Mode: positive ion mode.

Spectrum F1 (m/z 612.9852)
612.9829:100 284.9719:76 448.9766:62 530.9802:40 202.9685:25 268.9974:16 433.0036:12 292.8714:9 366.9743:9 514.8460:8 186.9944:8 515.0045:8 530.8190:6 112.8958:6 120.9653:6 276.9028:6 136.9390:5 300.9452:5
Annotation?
Reads as inorganic or metal-containing ion. Retention 25 s.

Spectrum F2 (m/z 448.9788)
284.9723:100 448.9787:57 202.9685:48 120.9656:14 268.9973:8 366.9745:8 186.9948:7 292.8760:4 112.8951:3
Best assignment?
Reads as inorganic or metal-containing ion. Retention 24 s.

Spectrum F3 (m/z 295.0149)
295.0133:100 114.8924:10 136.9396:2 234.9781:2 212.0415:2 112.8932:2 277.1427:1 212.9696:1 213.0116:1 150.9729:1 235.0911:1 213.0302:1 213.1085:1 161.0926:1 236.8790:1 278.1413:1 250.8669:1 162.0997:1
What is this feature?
Reads as inorganic or metal-containing ion. A better scan would help confirm this. Retention 26 s.

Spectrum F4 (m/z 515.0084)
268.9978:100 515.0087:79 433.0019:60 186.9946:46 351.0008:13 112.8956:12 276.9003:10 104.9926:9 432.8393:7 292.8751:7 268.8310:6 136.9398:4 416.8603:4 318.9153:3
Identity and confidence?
Reads as inorganic or metal-containing ion. Retention 25 s.

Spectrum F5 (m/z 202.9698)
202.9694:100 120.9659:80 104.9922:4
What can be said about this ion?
Probably not a sample metabolite as such: salt cluster ion, C2H6O6PNa2+. Retention 26 s.

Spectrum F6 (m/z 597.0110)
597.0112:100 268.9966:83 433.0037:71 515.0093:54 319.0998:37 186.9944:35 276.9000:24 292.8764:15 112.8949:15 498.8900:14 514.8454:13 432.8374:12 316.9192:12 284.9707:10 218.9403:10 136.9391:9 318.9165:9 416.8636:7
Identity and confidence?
Reads as inorganic or metal-containing ion. Retention 25 s.

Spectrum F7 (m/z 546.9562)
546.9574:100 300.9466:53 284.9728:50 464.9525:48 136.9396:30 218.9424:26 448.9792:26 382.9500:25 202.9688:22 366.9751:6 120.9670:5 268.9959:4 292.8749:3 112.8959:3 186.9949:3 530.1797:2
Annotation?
Reads as inorganic or metal-containing ion. Retention 25 s.

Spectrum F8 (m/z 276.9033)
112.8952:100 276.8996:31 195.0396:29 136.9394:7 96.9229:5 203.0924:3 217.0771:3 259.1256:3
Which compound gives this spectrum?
Probably not a sample metabolite as such: salt cluster ion, C4H6O4ClNa2K2+. Retention 26 s.

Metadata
Run type: pooled QC
Title: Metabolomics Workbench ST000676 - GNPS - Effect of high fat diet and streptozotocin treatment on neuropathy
